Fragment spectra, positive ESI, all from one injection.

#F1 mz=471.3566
95.086 (66, C7H11+), 107.086 (49, C8H11+), 109.101 (48, C8H13+), 134.096 (687, C9H12N+), 135.100 (70), 180.101 (686, C10H14NO2+), 181.105 (69), 426.300 (999, C27H40NO3+ (loss of C2H7N)), 427.303 (270), 428.306 (41)
Interpretation: Best ion formula, uncertain: C29H47N2O3+. Retention 13.9 min.

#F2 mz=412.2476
95.085 (125, C7H11+), 189.090 (56, C12H13O2+), 191.179 (77), 220.097 (46, C12H14NO3+), 222.112 (60, C12H16NO3+), 224.055 (72), 412.248 (999, C25H34NO4+ precursor)
Interpretation: Best ion formula, uncertain: C25H34NO4+. Retention 14.1 min.
Chance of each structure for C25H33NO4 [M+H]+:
- COc1c2c(cc3c1C(CC(=O)C=CC1C(C)=CCCC1(C)C)N(C)CC3)OCO2: 11%
- something else: 89%

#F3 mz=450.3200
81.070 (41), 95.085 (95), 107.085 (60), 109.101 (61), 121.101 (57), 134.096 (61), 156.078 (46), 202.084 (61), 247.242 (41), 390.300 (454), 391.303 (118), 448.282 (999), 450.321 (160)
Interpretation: The ion is C26H44NO5+. Some main peaks are unassigned, so the spectrum may be mixed. Retention 14.1 min.

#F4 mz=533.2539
119.085 (53, C9H11+), 191.179 (26), 343.147 (139, C27H19+), 344.151 (26), 345.162 (58, C27H21+), 471.254 (30, C32H31N4+ (loss of CH2O3)), 487.250 (40, C32H31N4O+ (loss of CH2O2)), 500.221 (108), 501.224 (43), 505.260 (60, C32H33N4O2+ (loss of CO)), 515.244 (559, C33H31N4O2+ (loss of H2O)), 516.248 (208), 517.251 (36), 518.231 (26), 533.254 (999, C33H33N4O3+ precursor)
Interpretation: Best ion formula, uncertain: C33H33N4O3+. Retention 14.9 min.

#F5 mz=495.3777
81.070 (86, C6H9+), 95.085 (236, C7H11+), 107.085 (94, C8H11+), 109.101 (175, C8H13+), 121.101 (107), 123.116 (81, C9H15+), 135.116 (102), 137.132 (83, C10H17+), 149.132 (88, C11H17+), 163.147 (72, C12H19+), 191.179 (120), 247.241 (74, C18H31+), 300.086 (113), 390.300 (457, C24H40NO3+), 391.302 (132), 450.321 (999, C26H44NO5+ (loss of C2H7N)), 451.325 (277), 492.275 (65)
Interpretation: Best ion formula, uncertain: C28H51N2O5+. Retention 14.1 min.

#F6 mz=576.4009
81.069 (89, C6H9+), 83.085 (69, C6H11+), 93.070 (46, C7H9+), 95.085 (118, C7H11+), 97.100 (58, C7H13+), 109.100 (71, C8H13+), 119.085 (44, C9H11+), 121.101 (55), 129.054 (164, C6H9O3+), 133.101 (73, C10H13+), 156.041 (95, C3H11NO4P+), 329.319 (49, C24H41+), 421.367 (999, C27H49O3+), 422.370 (291), 423.374 (43), 576.402 (265, C30H59NO7P+ precursor)
Interpretation: Best ion formula, uncertain: C30H59NO7P+. Retention 14.5 min.

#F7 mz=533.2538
119.085 (62, C9H11+), 343.147 (113, C27H19+), 345.163 (33, C27H21+), 471.254 (33, C32H31N4+ (loss of CH2O3)), 486.203 (27), 487.248 (32, C32H31N4O+ (loss of CH2O2)), 500.221 (103), 501.226 (39), 505.261 (57, C32H33N4O2+ (loss of CO)), 515.244 (559, C33H31N4O2+ (loss of H2O)), 516.247 (218), 517.250 (38), 533.254 (999, C33H33N4O3+ precursor)
Interpretation: Best ion formula, uncertain: C33H33N4O3+. Retention 14.9 min.

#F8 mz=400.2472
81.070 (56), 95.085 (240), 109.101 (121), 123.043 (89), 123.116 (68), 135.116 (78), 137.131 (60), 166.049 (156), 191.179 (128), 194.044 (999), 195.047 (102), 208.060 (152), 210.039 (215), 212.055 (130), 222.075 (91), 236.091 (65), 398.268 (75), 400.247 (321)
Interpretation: By mass alone: 109.101 C8H13+, 95.085 C7H11+, 81.070 C6H9+. No confident formula. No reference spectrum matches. Retention 14.4 min.

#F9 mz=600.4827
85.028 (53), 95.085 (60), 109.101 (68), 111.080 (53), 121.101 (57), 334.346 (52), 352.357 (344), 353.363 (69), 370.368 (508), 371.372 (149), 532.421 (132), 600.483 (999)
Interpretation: Precursor loses C5H8 to 532.421. By mass alone: 109.101 C8H13+, 95.085 C7H11+, 85.028 C4H5O2+. No confident formula. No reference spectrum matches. Retention 14.2 min.

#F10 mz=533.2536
119.085 (32, C9H11+), 343.147 (71, C27H19+), 345.164 (30, C27H21+), 471.253 (34, C32H31N4+ (loss of CH2O3)), 486.205 (29), 487.249 (34, C32H31N4O+ (loss of CH2O2)), 500.221 (94), 501.226 (48, C32H29N4O2+ (loss of CH4O)), 505.259 (52, C32H33N4O2+ (loss of CO)), 506.260 (26), 515.244 (591, C33H31N4O2+ (loss of H2O)), 516.247 (199), 517.251 (38), 518.233 (25), 533.254 (999, C33H33N4O3+ precursor)
Interpretation: Best ion formula, uncertain: C33H33N4O3+. Retention 14.9 min.

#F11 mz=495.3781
81.070 (86, C6H9+), 95.085 (190, C7H11+), 107.086 (97, C8H11+), 109.101 (148, C8H13+), 121.101 (116), 123.116 (73, C9H15+), 135.116 (81), 137.132 (67, C10H17+), 163.147 (75, C12H19+), 191.179 (110), 210.112 (60, C11H16NO3+), 247.242 (99, C18H31+), 300.086 (107), 390.300 (411, C24H40NO3+), 391.303 (106), 450.322 (999, C26H44NO5+ (loss of C2H7N)), 451.325 (237), 492.276 (75)
Interpretation: Best ion formula, uncertain: C28H51N2O5+. Retention 14.1 min.

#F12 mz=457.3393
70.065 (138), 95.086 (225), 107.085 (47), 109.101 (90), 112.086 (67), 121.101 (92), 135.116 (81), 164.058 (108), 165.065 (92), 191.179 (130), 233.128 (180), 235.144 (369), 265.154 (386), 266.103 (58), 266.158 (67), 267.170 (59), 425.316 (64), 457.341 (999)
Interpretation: By mass alone: 107.085 C8H11+, 95.086 C7H11+, 70.065 C4H8N+. Often a marker: 70.065 (proline immonium); isomers are possible. Candidate ion formulas, none certain: C28H45N2O3+ 0.13. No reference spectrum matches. Retention 13.9 min.

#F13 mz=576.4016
81.069 (61, C6H9+), 95.085 (100, C7H11+), 107.085 (41, C8H11+), 109.101 (80, C8H13+), 119.085 (43, C9H11+), 121.100 (55), 129.054 (138, C6H9O3+), 133.101 (54, C10H13+), 156.042 (68, C3H11NO4P+), 191.179 (82), 329.320 (46, C24H41+), 421.367 (999, C27H49O3+), 422.371 (303), 423.373 (41), 574.384 (41), 576.402 (233, C30H59NO7P+ precursor)
Interpretation: Best ion formula, uncertain: C30H59NO7P+. Retention 14.5 min.

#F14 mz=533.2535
89.041 (29), 95.085 (41, C7H11+), 119.085 (199, C9H11+), 120.088 (29), 191.180 (32), 343.147 (308, C27H19+), 344.151 (69), 345.163 (149, C27H21+), 471.255 (35, C32H31N4+ (loss of CH2O3)), 487.249 (39, C32H31N4O+ (loss of CH2O2)), 500.220 (89), 501.226 (41), 505.259 (48, C32H33N4O2+ (loss of CO)), 515.244 (522, C33H31N4O2+ (loss of H2O)), 516.247 (176), 517.250 (34), 533.255 (999, C33H33N4O3+ precursor)
Interpretation: Ion C33H33N4O3+, likely [M+H]+ of C33H32N4O3; structure open. Retention 14.8 min.

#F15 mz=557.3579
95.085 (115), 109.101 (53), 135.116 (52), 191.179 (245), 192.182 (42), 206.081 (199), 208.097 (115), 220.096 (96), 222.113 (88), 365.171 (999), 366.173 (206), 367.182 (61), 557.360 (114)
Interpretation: By mass alone: 109.101 C8H13+. No confident formula. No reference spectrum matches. Retention 14.3 min.

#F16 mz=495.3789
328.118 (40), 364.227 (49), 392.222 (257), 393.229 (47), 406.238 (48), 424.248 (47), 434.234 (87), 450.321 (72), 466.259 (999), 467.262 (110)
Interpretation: Best ion formula, uncertain: C28H51N2O5+. This ion alone may not settle the call. Some main peaks are unassigned, so the spectrum may be mixed. Retention 14.3 min.

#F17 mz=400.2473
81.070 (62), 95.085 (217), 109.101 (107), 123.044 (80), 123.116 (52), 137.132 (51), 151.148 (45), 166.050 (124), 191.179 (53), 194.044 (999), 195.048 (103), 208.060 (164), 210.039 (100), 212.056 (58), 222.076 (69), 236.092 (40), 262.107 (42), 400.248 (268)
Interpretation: By mass alone: 137.132 C10H17+, 109.101 C8H13+, 95.085 C7H11+, 81.070 C6H9+. No confident formula. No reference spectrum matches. Retention 14.4 min.

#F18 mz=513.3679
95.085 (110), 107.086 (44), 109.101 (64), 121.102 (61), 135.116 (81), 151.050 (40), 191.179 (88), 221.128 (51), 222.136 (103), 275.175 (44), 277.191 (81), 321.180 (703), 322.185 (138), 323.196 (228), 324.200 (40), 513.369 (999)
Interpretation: By mass alone: 107.086 C8H11+, 95.085 C7H11+. No confident formula. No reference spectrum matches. Retention 14.0 min.

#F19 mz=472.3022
93.070 (20, C7H9+), 95.085 (25, C7H11+), 105.070 (14, C8H9+), 107.085 (16, C8H11+), 109.101 (18, C8H13+), 121.100 (18), 134.096 (218, C9H12N+), 135.100 (19), 180.102 (213, C10H14NO2+), 181.105 (24), 315.229 (26, C19H32NaO2+), 375.251 (14), 412.282 (250, C24H39NNaO3+ (loss of C2H4O2)), 413.286 (65), 426.300 (259, C25H41NNaO3+ (loss of CH2O2)), 427.303 (83), 428.307 (14), 472.303 (999, C26H43NNaO5+ precursor)
Interpretation: Ion C26H43NNaO5+, likely [M+Na]+ of C26H43NO5; structure open. A better scan would help confirm this. Retention 14.1 min.

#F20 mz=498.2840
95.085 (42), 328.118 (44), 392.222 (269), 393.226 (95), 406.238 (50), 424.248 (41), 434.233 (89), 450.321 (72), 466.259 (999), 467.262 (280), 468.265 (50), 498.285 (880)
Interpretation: Precursor loses CH4O to 466.259. Candidate ion formulas, none certain: C29H40NO6+ 0.37; C22H45NO9P+ 0.22. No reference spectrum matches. Retention 14.3 min.

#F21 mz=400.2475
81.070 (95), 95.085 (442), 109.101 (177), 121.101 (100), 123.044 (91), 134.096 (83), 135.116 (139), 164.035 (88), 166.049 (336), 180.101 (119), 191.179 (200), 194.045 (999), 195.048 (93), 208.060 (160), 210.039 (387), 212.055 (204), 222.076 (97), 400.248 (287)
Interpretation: By mass alone: 134.096 C9H12N+, 109.101 C8H13+, 95.085 C7H11+, 81.070 C6H9+. No confident formula. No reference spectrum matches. Retention 14.6 min.

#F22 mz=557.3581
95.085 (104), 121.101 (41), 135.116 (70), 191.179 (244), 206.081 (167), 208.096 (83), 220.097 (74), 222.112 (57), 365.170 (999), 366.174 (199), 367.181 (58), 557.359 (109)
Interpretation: By mass alone: 95.085 C7H11+. No confident formula. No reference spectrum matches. Retention 14.2 min.

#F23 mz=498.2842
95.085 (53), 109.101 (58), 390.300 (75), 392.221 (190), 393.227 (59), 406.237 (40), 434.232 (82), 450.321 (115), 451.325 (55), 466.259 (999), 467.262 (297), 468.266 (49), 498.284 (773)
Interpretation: Precursor loses CH4O to 466.259. By mass alone: 109.101 C8H13+, 95.085 C7H11+. Candidate ion formulas, none certain: C29H40NO6+ 0.34; C22H45NO9P+ 0.17. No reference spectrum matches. Retention 14.3 min.

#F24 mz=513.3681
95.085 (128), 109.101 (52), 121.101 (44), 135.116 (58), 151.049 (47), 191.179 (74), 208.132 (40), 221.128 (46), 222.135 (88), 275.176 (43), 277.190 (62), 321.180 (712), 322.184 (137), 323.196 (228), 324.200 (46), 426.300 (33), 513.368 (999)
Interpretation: By mass alone: 109.101 C8H13+, 95.085 C7H11+. No confident formula. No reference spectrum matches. Retention 14.0 min.

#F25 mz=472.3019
93.070 (17, C7H9+), 95.085 (30, C7H11+), 107.085 (19, C8H11+), 109.101 (17, C8H13+), 121.101 (14), 134.096 (202, C9H12N+), 135.099 (18), 135.116 (15), 180.101 (211, C10H14NO2+), 181.104 (22), 315.229 (18), 375.250 (13), 412.282 (232, C24H39NNaO3+ (loss of C2H4O2)), 413.285 (62), 426.300 (282, C25H41NNaO3+ (loss of CH2O2)), 427.304 (75), 428.306 (15), 472.303 (999, C26H43NNaO5+ precursor)
Interpretation: Ion C26H43NNaO5+, likely [M+Na]+ of C26H43NO5; structure open. A better scan would help confirm this. Retention 14.1 min.

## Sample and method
Source: Dactylospongia (sponge)
Preparation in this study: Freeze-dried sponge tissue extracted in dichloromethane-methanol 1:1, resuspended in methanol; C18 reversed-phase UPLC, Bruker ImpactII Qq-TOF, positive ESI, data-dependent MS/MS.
Setting: Solomon Islands
Material: frozen sponge tissue
Method: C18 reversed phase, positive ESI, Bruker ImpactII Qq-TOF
Extract: dichloromethane-methanol (1:1)
Project: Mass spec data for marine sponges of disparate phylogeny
Tags: Marine sponge, Natural products
Repository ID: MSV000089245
